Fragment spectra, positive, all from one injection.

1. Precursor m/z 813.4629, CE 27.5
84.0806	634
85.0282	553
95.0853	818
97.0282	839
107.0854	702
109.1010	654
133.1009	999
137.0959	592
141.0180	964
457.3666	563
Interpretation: Low-mass fragments fit 137.0959 C9H13O+, 133.1009 C10H13+, 109.1010 C8H13+, 107.0854 C8H11+, 97.0282 C5H5O2+, 95.0853 C7H11+, 85.0282 C4H5O2+, 84.0806 C5H10N+. Possible markers: 84.0806 (lysine or pipecolate immonium).

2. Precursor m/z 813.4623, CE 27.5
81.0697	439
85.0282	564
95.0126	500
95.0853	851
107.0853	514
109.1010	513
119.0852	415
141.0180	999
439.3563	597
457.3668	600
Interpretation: Low-mass fragments fit 119.0852 C9H11+, 109.1010 C8H13+, 107.0853 C8H11+, 95.0853 C7H11+, 95.0126 C5H3O2+, 85.0282 C4H5O2+, 81.0697 C6H9+.

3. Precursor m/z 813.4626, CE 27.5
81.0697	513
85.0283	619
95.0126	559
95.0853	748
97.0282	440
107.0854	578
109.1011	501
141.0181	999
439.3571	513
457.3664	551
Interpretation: Low-mass fragments fit 141.0181 C6H5O4+, 109.1011 C8H13+, 107.0854 C8H11+, 97.0282 C5H5O2+, 95.0853 C7H11+, 95.0126 C5H3O2+, 85.0283 C4H5O2+, 81.0697 C6H9+.

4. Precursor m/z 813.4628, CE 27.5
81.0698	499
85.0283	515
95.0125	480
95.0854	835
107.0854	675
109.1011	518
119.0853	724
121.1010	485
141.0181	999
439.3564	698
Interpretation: Low-mass fragments fit 141.0181 C6H5O4+, 121.1010 C9H13+, 119.0853 C9H11+, 109.1011 C8H13+, 107.0854 C8H11+, 95.0854 C7H11+, 95.0125 C5H3O2+, 85.0283 C4H5O2+, 81.0698 C6H9+.

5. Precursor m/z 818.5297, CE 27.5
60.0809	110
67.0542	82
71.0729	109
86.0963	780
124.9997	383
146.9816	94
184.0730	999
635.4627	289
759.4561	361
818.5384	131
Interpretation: Precursor loses C3H9N to 759.4561. Low-mass fragments fit 86.0963 C5H12N+, 67.0542 C5H7+, 60.0809 C3H10N+.

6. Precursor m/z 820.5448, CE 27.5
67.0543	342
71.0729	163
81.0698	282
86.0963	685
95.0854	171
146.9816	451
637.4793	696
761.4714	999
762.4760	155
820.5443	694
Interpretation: Ion C44H80NNaO9P+, likely [M+Na]+ of C44H80NO9P; structure open. Confidence 0.73.
Peaks:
67.0543 C5H7+
81.0698 C6H9+
86.0963 C5H12N+
95.0854 C7H11+
146.9816 C2H5NaO4P+
761.4714 C41H71NaO9P+ loss of C3H9N
820.5443 C44H80NNaO9P+ (precursor)

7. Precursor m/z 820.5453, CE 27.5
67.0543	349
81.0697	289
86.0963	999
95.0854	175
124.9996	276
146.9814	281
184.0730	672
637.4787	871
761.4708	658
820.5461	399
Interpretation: Ion C44H80NNaO9P+, likely [M+Na]+ of C44H80NO9P; structure open. Confidence 0.74.
Peaks:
67.0543 C5H7+
81.0697 C6H9+
86.0963 C5H12N+
95.0854 C7H11+
146.9814 C2H5NaO4P+
761.4708 C41H71NaO9P+ loss of C3H9N
820.5461 C44H80NNaO9P+ (precursor)

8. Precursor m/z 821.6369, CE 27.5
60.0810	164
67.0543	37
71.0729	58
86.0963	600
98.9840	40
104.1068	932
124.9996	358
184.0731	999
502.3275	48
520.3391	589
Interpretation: Low-mass fragments fit 104.1068 C5H14NO+, 86.0963 C5H12N+, 60.0810 C3H10N+. Possible markers: 104.1068 (choline).

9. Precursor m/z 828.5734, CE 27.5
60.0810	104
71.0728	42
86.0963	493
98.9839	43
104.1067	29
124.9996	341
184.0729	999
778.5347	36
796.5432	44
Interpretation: Best ion formula, uncertain: C45H83NO10P+.
Peaks:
60.0810 C3H10N+
86.0963 C5H12N+
98.9839 H4O4P+
124.9996 C2H6O4P+
184.0729 C5H15NO4P+

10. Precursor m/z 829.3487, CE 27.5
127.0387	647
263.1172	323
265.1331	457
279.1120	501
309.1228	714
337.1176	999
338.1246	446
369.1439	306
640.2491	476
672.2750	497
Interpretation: Low-mass fragments fit 127.0387 C6H7O3+.

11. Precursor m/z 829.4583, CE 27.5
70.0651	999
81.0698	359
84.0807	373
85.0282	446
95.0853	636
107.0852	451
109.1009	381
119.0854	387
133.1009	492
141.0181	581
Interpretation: Low-mass fragments fit 141.0181 C6H5O4+, 133.1009 C10H13+, 119.0854 C9H11+, 109.1009 C8H13+, 107.0852 C8H11+, 95.0853 C7H11+, 85.0282 C4H5O2+, 84.0807 C5H10N+, 81.0698 C6H9+, 70.0651 C4H8N+. Possible markers: 84.0807 (lysine or pipecolate immonium), 70.0651 (proline immonium).

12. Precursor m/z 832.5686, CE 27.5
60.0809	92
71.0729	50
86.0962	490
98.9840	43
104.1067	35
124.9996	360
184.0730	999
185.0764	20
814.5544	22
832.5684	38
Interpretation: Best ion formula, uncertain: C44H83NO11P+. Likely class: Glycerophospholipids. Confidence 0.72.
Peaks:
60.0809 C3H10N+
86.0962 C5H12N+
98.9840 H4O4P+
124.9996 C2H6O4P+
184.0730 C5H15NO4P+
832.5684 C44H83NO11P+ (precursor)

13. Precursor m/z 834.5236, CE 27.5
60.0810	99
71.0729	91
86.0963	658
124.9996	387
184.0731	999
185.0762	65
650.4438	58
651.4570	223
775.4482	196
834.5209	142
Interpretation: Precursor loses C3H9N to 775.4482. Low-mass fragments fit 86.0963 C5H12N+, 60.0810 C3H10N+.

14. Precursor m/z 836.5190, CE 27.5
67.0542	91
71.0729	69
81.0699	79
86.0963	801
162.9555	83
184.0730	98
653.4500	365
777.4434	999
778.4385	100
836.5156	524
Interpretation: Precursor loses C3H9N to 777.4434. Low-mass fragments fit 86.0963 C5H12N+, 81.0699 C6H9+, 67.0542 C5H7+.

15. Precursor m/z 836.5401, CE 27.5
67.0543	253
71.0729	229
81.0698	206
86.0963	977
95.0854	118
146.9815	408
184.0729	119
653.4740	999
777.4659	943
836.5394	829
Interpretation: Probably PC 36:4;O2, C44H80NO10P, as [M+Na]+. Confidence 0.74.
Peaks:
67.0543 C5H7+
81.0698 C6H9+
86.0963 C5H12N+
95.0854 C7H11+
146.9815 C2H5NaO4P+
777.4659 C41H71NaO10P+ loss of C3H9N
836.5394 C44H80NNaO10P+ (precursor)

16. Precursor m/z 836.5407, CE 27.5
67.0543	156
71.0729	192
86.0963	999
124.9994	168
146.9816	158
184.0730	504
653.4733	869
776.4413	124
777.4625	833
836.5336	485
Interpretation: Probably PC 36:4;O2, C44H80NO10P, as [M+Na]+. Confidence 0.74.
Peaks:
67.0543 C5H7+
86.0963 C5H12N+
146.9816 C2H5NaO4P+
836.5336 C44H80NNaO10P+ (precursor)

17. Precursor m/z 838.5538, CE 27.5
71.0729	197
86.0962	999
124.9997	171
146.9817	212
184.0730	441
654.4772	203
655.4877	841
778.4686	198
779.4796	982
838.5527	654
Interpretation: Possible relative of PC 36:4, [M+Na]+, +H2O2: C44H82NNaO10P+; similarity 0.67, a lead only. Precursor loses C3H9N to 779.4796. Low-mass fragments fit 86.0962 C5H12N+.

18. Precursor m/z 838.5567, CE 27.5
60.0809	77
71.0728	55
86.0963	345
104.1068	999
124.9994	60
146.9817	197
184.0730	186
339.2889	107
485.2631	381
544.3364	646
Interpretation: Low-mass fragments fit 104.1068 C5H14NO+, 86.0963 C5H12N+, 60.0809 C3H10N+. Possible markers: 104.1068 (choline).

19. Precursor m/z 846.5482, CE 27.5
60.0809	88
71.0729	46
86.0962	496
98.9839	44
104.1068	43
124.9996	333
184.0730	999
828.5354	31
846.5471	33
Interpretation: Tentatively the lipid PC 36:4;O4 (C44H80NO12P, [M+H]+). Confidence 0.51.
Peaks:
60.0809 C3H10N+
86.0962 C5H12N+
98.9839 H4O4P+
104.1068 C5H14NO+
124.9996 C2H6O4P+
184.0730 C5H15NO4P+
846.5471 C44H81NO12P+ (precursor)

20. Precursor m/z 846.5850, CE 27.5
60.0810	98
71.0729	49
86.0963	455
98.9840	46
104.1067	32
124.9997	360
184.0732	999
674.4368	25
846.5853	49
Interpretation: [M+H]+ of C45H84NO11P; a weak lead is CCCCCCCCCCCCCCCCC(=O)OC(COC(=O)CCCCCCC1C(O)CC(=O)C1C=CC(O)CCCCC)COP(=O)([O-])OCC[N+](C)(C)C or something close to it. Likely class: Glycerophospholipids. Confidence 0.51.
Peaks:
60.0810 C3H10N+
86.0963 C5H12N+
98.9840 H4O4P+
124.9997 C2H6O4P+
184.0732 C5H15NO4P+
846.5853 C45H85NO11P+ (precursor)

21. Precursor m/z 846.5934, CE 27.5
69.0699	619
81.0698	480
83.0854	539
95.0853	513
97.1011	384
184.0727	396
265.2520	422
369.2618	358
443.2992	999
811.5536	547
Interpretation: Precursor loses H2O + NH3 to 811.5536. Low-mass fragments fit 97.1011 C7H13+, 95.0853 C7H11+, 83.0854 C6H11+, 81.0698 C6H9+, 69.0699 C5H9+.

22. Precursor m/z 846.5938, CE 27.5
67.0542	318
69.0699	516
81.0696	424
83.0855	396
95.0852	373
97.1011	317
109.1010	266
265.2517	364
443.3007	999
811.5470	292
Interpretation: Low-mass fragments fit 109.1010 C8H13+, 97.1011 C7H13+, 95.0852 C7H11+, 83.0855 C6H11+, 81.0696 C6H9+, 69.0699 C5H9+, 67.0542 C5H7+.

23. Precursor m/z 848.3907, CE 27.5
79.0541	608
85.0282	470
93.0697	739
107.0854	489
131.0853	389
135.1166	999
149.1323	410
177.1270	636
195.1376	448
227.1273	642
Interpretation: Low-mass fragments fit 149.1323 C11H17+, 135.1166 C10H15+, 131.0853 C10H11+, 107.0854 C8H11+, 93.0697 C7H9+, 85.0282 C4H5O2+, 79.0541 C6H7+.

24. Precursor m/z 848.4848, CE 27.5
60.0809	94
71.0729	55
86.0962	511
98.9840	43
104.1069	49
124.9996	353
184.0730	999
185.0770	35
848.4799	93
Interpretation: Low-mass fragments fit 86.0962 C5H12N+, 60.0809 C3H10N+.

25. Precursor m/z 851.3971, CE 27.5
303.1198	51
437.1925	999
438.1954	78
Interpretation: Best ion formula, uncertain: C48H60NaO12+. Confidence 0.73.
Peaks:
303.1198 C15H20NaO5+
437.1925 C24H30NaO6+

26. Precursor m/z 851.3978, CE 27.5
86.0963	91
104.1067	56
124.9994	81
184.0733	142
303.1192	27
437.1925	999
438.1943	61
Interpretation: Best ion formula, uncertain: C48H60NaO12+. Confidence 0.73.
Peaks:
184.0733 C9H12O4+•
437.1925 C24H30NaO6+

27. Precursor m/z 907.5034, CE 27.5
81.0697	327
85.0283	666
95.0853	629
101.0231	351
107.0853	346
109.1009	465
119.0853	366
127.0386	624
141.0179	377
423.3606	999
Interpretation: Low-mass fragments fit 127.0386 C6H7O3+, 119.0853 C9H11+, 109.1009 C8H13+, 107.0853 C8H11+, 101.0231 C4H5O3+, 95.0853 C7H11+, 85.0283 C4H5O2+, 81.0697 C6H9+.

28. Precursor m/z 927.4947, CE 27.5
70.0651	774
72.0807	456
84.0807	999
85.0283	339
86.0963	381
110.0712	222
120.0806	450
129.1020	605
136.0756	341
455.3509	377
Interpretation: Low-mass fragments fit 136.0756 C8H10NO+, 129.1020 C6H13N2O+, 120.0806 C8H10N+, 110.0712 C5H8N3+, 86.0963 C5H12N+, 85.0283 C4H5O2+, 84.0807 C5H10N+, 72.0807 C4H10N+, 70.0651 C4H8N+. Possible markers: 136.0756 (tyrosine immonium), 120.0806 (phenylalanine immonium), 110.0712 (histidine immonium).

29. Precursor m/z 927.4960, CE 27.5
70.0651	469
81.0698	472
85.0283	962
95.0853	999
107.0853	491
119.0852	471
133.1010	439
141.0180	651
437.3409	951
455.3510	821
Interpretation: Low-mass fragments fit 133.1010 C10H13+, 119.0852 C9H11+, 107.0853 C8H11+, 95.0853 C7H11+, 85.0283 C4H5O2+, 81.0698 C6H9+, 70.0651 C4H8N+. Possible markers: 70.0651 (proline immonium).

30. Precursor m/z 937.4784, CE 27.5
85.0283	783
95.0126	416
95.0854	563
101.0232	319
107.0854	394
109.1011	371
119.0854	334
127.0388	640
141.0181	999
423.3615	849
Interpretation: Low-mass fragments fit 141.0181 C6H5O4+, 127.0388 C6H7O3+, 119.0854 C9H11+, 109.1011 C8H13+, 107.0854 C8H11+, 101.0232 C4H5O3+, 95.0854 C7H11+, 95.0126 C5H3O2+, 85.0283 C4H5O2+.

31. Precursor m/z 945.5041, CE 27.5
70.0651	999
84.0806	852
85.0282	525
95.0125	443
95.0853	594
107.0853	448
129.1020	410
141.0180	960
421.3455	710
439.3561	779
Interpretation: Low-mass fragments fit 141.0180 C6H5O4+, 129.1020 C6H13N2O+, 107.0853 C8H11+, 95.0853 C7H11+, 95.0125 C5H3O2+, 85.0282 C4H5O2+, 84.0806 C5H10N+, 70.0651 C4H8N+. Possible markers: 84.0806 (lysine or pipecolate immonium), 70.0651 (proline immonium).

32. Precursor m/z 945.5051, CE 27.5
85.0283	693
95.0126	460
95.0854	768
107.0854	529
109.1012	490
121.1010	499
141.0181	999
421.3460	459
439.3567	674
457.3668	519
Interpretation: Low-mass fragments fit 141.0181 C6H5O4+, 121.1010 C9H13+, 109.1012 C8H13+, 107.0854 C8H11+, 95.0854 C7H11+, 95.0126 C5H3O2+, 85.0283 C4H5O2+.

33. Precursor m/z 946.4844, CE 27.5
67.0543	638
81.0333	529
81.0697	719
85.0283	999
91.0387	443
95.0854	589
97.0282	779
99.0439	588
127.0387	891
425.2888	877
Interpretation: Low-mass fragments fit 127.0387 C6H7O3+, 99.0439 C5H7O2+, 97.0282 C5H5O2+, 95.0854 C7H11+, 91.0387 C3H7O3+, 85.0283 C4H5O2+, 81.0697 C6H9+, 81.0333 C5H5O+, 67.0543 C5H7+.

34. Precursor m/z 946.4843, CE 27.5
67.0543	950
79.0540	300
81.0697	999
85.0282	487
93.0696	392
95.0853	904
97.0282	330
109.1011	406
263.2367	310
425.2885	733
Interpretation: Low-mass fragments fit 109.1011 C8H13+, 97.0282 C5H5O2+, 95.0853 C7H11+, 93.0696 C7H9+, 85.0282 C4H5O2+, 81.0697 C6H9+, 79.0540 C6H7+, 67.0543 C5H7+.

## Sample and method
Species named by the depositors: Glycine max
Acquired on: Q Exactive
Study: Reference metabolome of Glycine max, several tissues, redundant spectra removed
